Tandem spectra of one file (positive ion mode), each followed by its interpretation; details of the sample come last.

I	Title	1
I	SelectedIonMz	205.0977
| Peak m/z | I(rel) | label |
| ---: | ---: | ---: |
| 112.027 | 65 |  |
| 118.067 | 54 |  |
| 143.072 | 70 |  |
| 144.080 | 83 |  |
| 146.060 | 170 | C9H8NO+ (C2H5NO lost) |
| 147.063 | 75 |  |
| 188.037 | 61 |  |
| 188.070 | 999 | C11H10NO2+ (NH3 lost) |
| 189.075 | 107 |  |
| 205.097 | 330 | precursor |
[M+H]+ of C11H12N2O2, probably Tryptophan, NC(Cc1c[nH]c2ccccc12)C(=O)O. Class: Indoles and derivatives. (p = 0.81). Observed at 2.6 min.
Structure candidates for C11H12N2O2 [M+H]+, most likely first: Tryptophan, NC(Cc1c[nH]c2ccccc12)C(=O)O 0.81; other 0.19

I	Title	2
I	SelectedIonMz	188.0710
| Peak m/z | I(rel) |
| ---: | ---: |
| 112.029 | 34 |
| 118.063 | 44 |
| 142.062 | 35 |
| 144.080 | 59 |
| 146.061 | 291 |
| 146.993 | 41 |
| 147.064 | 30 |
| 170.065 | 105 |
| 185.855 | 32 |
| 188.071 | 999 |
Composition C11H10NO2+; not identified further. Observed at 2.8 min.

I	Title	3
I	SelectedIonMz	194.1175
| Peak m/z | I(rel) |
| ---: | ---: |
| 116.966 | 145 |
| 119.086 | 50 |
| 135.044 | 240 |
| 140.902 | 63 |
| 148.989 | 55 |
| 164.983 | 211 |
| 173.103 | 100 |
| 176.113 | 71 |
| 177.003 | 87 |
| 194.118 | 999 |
C11H16NO2+; most likely C11H15NO2 as [M+H]+. No structure assigned. Observed at 2.9 min.

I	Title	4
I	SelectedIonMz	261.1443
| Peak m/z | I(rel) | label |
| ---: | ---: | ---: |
| 84.046 | 185 |  |
| 86.097 | 220 | C5H12N+ (C6H9NO5 lost) |
| 130.052 | 114 | C8H6N2+• |
| 132.102 | 572 | C6H14NO2+ (C5H7NO3 lost) |
| 133.108 | 55 |  |
| 198.114 | 143 | C10H16NO3+ (CH5NO2 lost) |
| 244.119 | 144 | C11H18NO5+ (NH3 lost) |
| 245.125 | 50 |  |
| 250.155 | 68 |  |
| 261.143 | 999 | precursor |
[M+H]+ of C11H20N2O5; a weak lead is gamma-Glutamylleucine, CC(C)CC(NC(=O)CCC(N)C(=O)O)C(=O)O or something close to it. Class: Carboxylic acids and derivatives. (p = 0.58). Observed at 3.0 min.
Structure candidates for C11H20N2O5 [M+H]+, most likely first: gamma-Glutamylleucine, CC(C)CC(NC(=O)CCC(N)C(=O)O)C(=O)O 0.35; gamma-Glu-Ile, CCC(C)C(NC(=O)CCC(N)C(=O)O)C(=O)O 0.23; 2-[[(4S)-4-amino-4-carboxybutanoyl]amino]hexanoic acid, CCCCC(NC(=O)CCC(N)C(=O)O)C(=O)O 0.08; other 0.34

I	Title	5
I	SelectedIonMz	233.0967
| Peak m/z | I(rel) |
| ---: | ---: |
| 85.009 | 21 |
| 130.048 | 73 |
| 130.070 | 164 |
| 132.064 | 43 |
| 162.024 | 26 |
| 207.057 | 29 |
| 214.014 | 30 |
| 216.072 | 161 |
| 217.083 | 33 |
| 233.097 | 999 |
Ion formula probably C9H17N2O3S+. A better scan would help confirm this. Observed at 3.2 min.

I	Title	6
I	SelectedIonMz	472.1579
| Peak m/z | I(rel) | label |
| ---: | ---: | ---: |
| 148.046 | 97 |  |
| 178.071 | 999 | C6H12NO5+ |
| 230.115 | 89 |  |
| 279.036 | 91 | C10H7N4O6+ (C10H15N3O lost) |
| 297.115 | 241 |  |
| 313.108 | 89 |  |
| 328.842 | 94 |  |
| 353.099 | 130 | C16H13N6O4+ (C4H9NO3 lost) |
| 398.876 | 89 |  |
| 472.158 | 753 | precursor |
C20H22N7O7+; most likely C20H21N7O7 as [M+H]+. No structure assigned. Class: Carboxylic acids and derivatives. (p = 0.78). Observed at 3.3 min.
Structure candidates for C20H21N7O7 [M+H]+, most likely first: 10-Formyldihydrofolate, Nc1nc2c(c(=O)[nH]1)N=C(CN(C=O)c1ccc(C(=O)NC(CCC(=O)O)C(=O)O)cc1)CN2 0.47; Nc1nc2c(c(=O)[nH]1)N=C(CNc1ccc(C(=O)N(C=O)C(CCC(=O)O)C(=O)O)cc1)CN2 0.03; Nc1nc2c(c(=O)[nH]1)NC(CN(C=O)c1ccc(C(=O)NC(CCC(=O)O)C(=O)O)cc1)C=N2 0.03; other 0.47

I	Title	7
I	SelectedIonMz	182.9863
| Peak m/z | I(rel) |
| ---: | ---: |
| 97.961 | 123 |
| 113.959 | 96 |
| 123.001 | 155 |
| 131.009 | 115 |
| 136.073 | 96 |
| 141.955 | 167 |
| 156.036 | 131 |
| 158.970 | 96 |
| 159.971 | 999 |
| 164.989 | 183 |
Likely inorganic or metal-containing ion. A better scan would help confirm this. (p = 0.63). Observed at 3.4 min.

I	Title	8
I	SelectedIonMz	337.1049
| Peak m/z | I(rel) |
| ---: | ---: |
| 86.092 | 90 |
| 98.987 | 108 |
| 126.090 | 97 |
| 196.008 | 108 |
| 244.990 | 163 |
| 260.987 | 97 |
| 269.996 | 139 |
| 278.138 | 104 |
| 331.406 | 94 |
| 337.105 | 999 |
Composition C18H18NaO5+; not identified further. This ion alone may not settle the call. Observed at 3.5 min.

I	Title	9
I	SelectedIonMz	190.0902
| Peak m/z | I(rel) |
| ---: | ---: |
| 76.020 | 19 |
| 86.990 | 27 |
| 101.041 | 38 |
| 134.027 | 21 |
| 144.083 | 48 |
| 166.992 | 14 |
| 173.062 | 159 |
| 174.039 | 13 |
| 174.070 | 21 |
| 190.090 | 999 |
Composition C8H16NO2S+; not identified further. A better scan would help confirm this. Observed at 3.5 min.

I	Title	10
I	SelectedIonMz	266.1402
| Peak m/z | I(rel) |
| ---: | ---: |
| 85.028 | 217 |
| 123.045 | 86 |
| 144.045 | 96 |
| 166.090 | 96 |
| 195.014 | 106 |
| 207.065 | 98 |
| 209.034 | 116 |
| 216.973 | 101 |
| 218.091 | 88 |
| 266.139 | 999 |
Composition C14H20NO4+; not identified further. A better scan would help confirm this. Observed at 3.6 min.

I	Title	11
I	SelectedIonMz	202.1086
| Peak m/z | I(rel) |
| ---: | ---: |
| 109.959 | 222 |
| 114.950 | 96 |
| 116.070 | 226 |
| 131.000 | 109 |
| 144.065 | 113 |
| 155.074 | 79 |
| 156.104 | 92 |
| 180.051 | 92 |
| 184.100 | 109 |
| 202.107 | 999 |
Ion formula probably C9H16NO4+. Observed at 3.6 min.

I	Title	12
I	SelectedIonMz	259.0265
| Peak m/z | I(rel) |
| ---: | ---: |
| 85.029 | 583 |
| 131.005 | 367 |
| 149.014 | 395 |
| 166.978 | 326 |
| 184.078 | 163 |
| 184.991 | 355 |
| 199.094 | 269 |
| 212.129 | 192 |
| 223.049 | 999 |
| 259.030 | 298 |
Precursor loses HCl to 223.049. By mass alone: 85.029 C4H5O2+. Observed at 3.7 min.

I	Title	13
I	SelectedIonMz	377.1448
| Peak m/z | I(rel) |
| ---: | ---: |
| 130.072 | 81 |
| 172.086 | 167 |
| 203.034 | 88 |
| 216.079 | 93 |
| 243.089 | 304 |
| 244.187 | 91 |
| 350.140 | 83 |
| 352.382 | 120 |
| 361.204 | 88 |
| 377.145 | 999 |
[M+H]+ of C17H20N4O6; best candidate, uncertain: Riboflavin, Cc1cc2nc3c(=O)[nH]c(=O)nc-3n(CC(O)C(O)C(O)CO)c2cc1C. Observed at 3.8 min.

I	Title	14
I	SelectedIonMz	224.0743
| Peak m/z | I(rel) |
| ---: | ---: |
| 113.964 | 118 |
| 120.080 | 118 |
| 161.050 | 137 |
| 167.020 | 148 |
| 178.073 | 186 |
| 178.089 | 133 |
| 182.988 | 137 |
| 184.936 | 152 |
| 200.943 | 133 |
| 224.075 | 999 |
Composition C11H14NO2S+; not identified further. A better scan would help confirm this. Observed at 3.8 min.

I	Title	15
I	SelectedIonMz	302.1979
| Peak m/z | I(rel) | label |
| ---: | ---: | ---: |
| 81.069 | 183 | C6H9+ |
| 84.045 | 42 | C4H6NO+ |
| 99.079 | 567 | C6H11O+ |
| 100.083 | 50 |  |
| 144.101 | 37 | C7H14NO2+ (C8H14O3 lost) |
| 145.051 | 57 | C6H9O4+ (C9H19NO lost) |
| 159.103 | 35 | C8H15O3+ (C7H13NO2 lost) |
| 243.124 | 100 | C12H19O5+ (C3H9N lost) |
| 257.030 | 33 |  |
| 302.196 | 999 | precursor |
Ion formula probably C15H28NO5+. (p = 0.59). Observed at 3.8 min.

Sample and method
Sample origin: Mus musculus
MS platform: maXis
Run details: material: fetal liver; treatment: saline, no Streptococcus
Project: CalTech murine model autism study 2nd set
